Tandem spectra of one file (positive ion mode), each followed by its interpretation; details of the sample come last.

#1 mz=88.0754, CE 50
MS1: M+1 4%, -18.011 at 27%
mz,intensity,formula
43.018,25,C2H3O+
70.065,55,C4H8N+
88.075,100,C4H10NO+ (precursor)
Annotation: Ion formula C4H10NO+; adduct and structure open. Possibly formed in the source. (p = 1.00). Eluted at 647 s.

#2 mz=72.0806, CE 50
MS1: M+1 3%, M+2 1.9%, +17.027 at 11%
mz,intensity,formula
50.265,10,
55.054,39,C4H7+
57.319,9,
72.081,100,C4H10N+ (precursor)
Annotation: Ion formula C4H10N+; adduct and structure open. This scan alone may not settle the call. (p = 0.98). Eluted at 647 s.

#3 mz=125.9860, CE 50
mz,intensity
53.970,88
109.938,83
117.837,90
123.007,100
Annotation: Reads as inorganic or metal-containing ion. (p = 0.65). Eluted at 647 s.

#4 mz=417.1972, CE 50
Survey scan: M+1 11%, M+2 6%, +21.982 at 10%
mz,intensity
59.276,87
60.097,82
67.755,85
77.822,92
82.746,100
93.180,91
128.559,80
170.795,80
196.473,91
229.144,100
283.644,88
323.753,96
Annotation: Ion formula C17H29N4O8+; adduct and structure open. This scan alone may not settle the call. Some main peaks are unassigned, so the spectrum may be mixed. Eluted at 647 s.

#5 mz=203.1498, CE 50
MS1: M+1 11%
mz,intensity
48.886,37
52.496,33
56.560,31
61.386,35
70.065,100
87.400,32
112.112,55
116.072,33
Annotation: C8H19N4O2+; most likely C8H18N4O2 as [M+H]+. No structure assigned. Eluted at 647 s.

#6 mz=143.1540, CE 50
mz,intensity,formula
40.578,27,
43.362,27,
72.081,64,C4H10N+
72.240,31,
100.112,100,C6H14N+
106.584,34,
Annotation: Ion formula C8H19N2+; adduct and structure open. (p = 1.00) The spectrum may be mixed. Eluted at 647 s.

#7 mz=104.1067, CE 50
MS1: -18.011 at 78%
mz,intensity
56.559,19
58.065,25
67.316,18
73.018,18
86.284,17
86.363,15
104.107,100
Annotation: Ion formula C5H14NO+; adduct and structure open. Another ion of the same compound would help confirm this. Eluted at 648 s.

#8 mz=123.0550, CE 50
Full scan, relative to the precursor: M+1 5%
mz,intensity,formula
76.094,15,
80.049,20,C5H6N+
86.208,4,
123.055,100,C6H7N2O+ (precursor)
Annotation: C6H7N2O+; most likely C6H6N2O as [M+H]+. No structure assigned. This scan alone may not settle the call. (p = 0.78). Eluted at 648 s.
Candidates for C6H6N2O [M+H]+, with the chance of each: 0.39 Nicotinamide, NC(=O)c1cccnc1; 0.07 Isonicotinamide, NC(=O)c1ccncc1; 0.05 4H-pyrrolo[1,2-e][1,2,5]oxadiazine, C1=NOc2cccn2C1; 0.49 none of these

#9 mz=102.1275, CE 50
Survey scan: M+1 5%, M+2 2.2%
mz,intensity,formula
50.316,5,
58.065,9,C3H8N+
74.097,11,C4H12N+
102.128,100,C6H16N+ (precursor)
Annotation: C6H16N+; most likely C6H15N as [M+H]+. No structure assigned. Class: Organonitrogen compounds. (p = 0.91). Eluted at 648 s.
Candidates for C6H15N [M+H]+, with the chance of each: 0.49 Triethylamine, CCN(CC)CC; 0.51 none of these

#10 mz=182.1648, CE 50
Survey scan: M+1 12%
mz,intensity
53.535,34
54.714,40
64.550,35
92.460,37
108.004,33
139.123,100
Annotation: Ion formula C10H20N3+; adduct and structure open. This scan alone may not settle the call. Some main peaks are unassigned, so the spectrum may be mixed. Eluted at 648 s.

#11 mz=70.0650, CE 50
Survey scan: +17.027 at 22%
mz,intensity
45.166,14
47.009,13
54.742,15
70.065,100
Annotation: Ion formula C4H8N+; adduct and structure open. Possibly formed in the source. Eluted at 648 s.

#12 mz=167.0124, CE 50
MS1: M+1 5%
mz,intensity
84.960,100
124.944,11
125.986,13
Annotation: Reads as inorganic or metal-containing ion. This scan alone may not settle the call. (p = 0.78). Eluted at 649 s.

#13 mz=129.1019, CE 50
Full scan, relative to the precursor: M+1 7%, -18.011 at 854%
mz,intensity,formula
40.611,14,
83.060,15,C4H7N2+
85.779,10,
97.386,10,
112.100,40,
129.102,100,C6H13N2O+ (precursor)
Annotation: C6H13N2O+; most likely C6H12N2O as [M+H]+. No structure assigned. (p = 0.88). Eluted at 649 s.
Candidates for C6H12N2O [M+H]+, with the chance of each: 0.24 1-oxido-4-aza-1-azoniabicyclo[2.2.2]octane, [O-][N+]12CCN(CC1)CC2; 0.14 N-(3,4,5,6-tetrahydro-2H-azepin-7-yl)hydroxylamine, ONC1=NCCCCC1; 0.06 CCC1=NCCCN1O; 0.56 none of these

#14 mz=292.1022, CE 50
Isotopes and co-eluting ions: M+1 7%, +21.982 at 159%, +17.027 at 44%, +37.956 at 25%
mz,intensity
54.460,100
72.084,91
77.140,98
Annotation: Best ion formula, uncertain: C11H18NO8+. Another ion of the same compound would help confirm this. Some main peaks are unassigned, so the spectrum may be mixed. Eluted at 649 s.

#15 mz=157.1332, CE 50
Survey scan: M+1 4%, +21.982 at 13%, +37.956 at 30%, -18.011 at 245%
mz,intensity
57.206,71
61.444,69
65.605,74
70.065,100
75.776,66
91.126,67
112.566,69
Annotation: Ion formula C8H17N2O+; adduct and structure open. This scan alone may not settle the call. Some main peaks are unassigned, so the spectrum may be mixed. Eluted at 649 s.

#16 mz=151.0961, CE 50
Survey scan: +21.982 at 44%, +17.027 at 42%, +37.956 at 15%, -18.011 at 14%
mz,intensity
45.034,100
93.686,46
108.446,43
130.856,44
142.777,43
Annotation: Ion formula C6H15O4+; adduct and structure open. This scan alone may not settle the call. Some main peaks are unassigned, so the spectrum may be mixed. Eluted at 649 s.

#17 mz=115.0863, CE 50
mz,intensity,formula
44.050,6,C2H6N+
55.054,30,C4H7+
70.065,15,C4H8N+
72.081,100,C4H10N+
87.092,6,C4H11N2+
98.097,5,
115.087,6,C5H11N2O+ (precursor)
Annotation: C5H11N2O+; most likely C5H10N2O as [M+H]+. No structure assigned. (p = 0.90) The spectrum may be mixed. Eluted at 649 s.

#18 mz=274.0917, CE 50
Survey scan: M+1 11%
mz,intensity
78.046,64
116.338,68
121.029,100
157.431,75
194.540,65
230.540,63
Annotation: Ion formula C11H16NO7+; adduct and structure open. This scan alone may not settle the call. Some main peaks are unassigned, so the spectrum may be mixed. Eluted at 650 s.

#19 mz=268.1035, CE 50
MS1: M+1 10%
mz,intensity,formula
59.533,9,
70.861,8,
93.949,9,
105.133,9,
136.062,100,C5H6N5+
Annotation: Ion formula C10H14N5O4+; adduct and structure open. (p = 0.97). Eluted at 650 s.
Candidates for C10H13N5O4 [M+H]+, with the chance of each: 0.16 2-(hydroxymethyl)-5-(2-imino-1H-purin-9-yl)oxolane-3,4-diol, N=c1nc2c(c[nH]1)ncn2C1OC(CO)C(O)C1O; 0.05 Adenosine, Nc1ncnc2c1ncn2C1OC(CO)C(O)C1O; 0.05 2-(6-aminopurin-9-yl)oxane-3,4,5-triol, Nc1ncnc2c1ncn2C1OCC(O)C(O)C1O; 0.74 none of these

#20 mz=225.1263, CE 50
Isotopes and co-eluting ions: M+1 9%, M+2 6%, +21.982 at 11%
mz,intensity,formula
54.346,26,
58.065,100,C3H8N+
69.490,23,
131.330,24,
168.069,74,C5H14NO3S+
170.762,28,
Annotation: Ion formula C8H21N2O3S+; adduct and structure open. (p = 0.99). Eluted at 650 s.
Candidates for C8H21N2O3S [M]+, with the chance of each: 0.30 3-aminopropyl-dimethyl-(3-sulfopropyl)azanium, C[N+](C)(CCCN)CCCS(=O)(=O)O; 0.70 none of these

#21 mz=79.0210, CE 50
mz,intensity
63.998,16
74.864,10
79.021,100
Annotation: [M+H]+ of C2H6OS, probably Dimethyl sulfoxide, C[S+](C)[O-]. This scan alone may not settle the call. (p = 0.83). Eluted at 650 s.
Candidates for C2H6OS [M+H]+, with the chance of each: 0.83 Dimethyl sulfoxide, C[S+](C)[O-]; 0.03 2-Mercaptoethanol, OCCS; 0.14 none of these

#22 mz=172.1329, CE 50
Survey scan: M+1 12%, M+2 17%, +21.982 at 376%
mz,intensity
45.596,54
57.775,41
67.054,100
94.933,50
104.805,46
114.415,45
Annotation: Ion formula C9H18NO2+; adduct and structure open. This scan alone may not settle the call. Some main peaks are unassigned, so the spectrum may be mixed. Eluted at 650 s.

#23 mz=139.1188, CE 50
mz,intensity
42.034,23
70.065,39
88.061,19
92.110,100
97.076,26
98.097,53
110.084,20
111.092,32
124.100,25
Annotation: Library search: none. No confident formula. The spectrum may be mixed. Eluted at 650 s.

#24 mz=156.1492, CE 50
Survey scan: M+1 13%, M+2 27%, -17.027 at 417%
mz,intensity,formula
46.012,39,
74.017,38,
113.107,100,C6H13N2+
Annotation: C8H18N3+; most likely C8H17N3 as [M+H]+. No structure assigned. (p = 0.72). Eluted at 650 s.

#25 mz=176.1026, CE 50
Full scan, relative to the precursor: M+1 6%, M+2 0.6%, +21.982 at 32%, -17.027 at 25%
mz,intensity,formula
43.273,7,
45.335,7,
51.440,6,
70.065,100,C4H8N+
73.734,6,
100.582,7,
113.071,56,C5H9N2O+
136.750,6,
159.076,55,C6H11N2O3+
Annotation: [M+H]+ of C6H13N3O3, probably Citrulline, NC(=O)NCCCC(N)C(=O)O. (p = 0.80). Eluted at 651 s.
Candidates for C6H13N3O3 [M+H]+, with the chance of each: 0.80 Citrulline, NC(=O)NCCCC(N)C(=O)O; 0.20 none of these

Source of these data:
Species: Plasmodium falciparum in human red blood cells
Acquired on: Thermo Orbitrap Exploris 240
Run details: health: infected; strain: PfD7-GFP; material: red blood cells; time: 12 h; treatment: vehicle (DMSO); chromatography: HILIC; Atlantis Premier BEH Z-HILIC (100 x 2.1mm, 1.7um)
Title: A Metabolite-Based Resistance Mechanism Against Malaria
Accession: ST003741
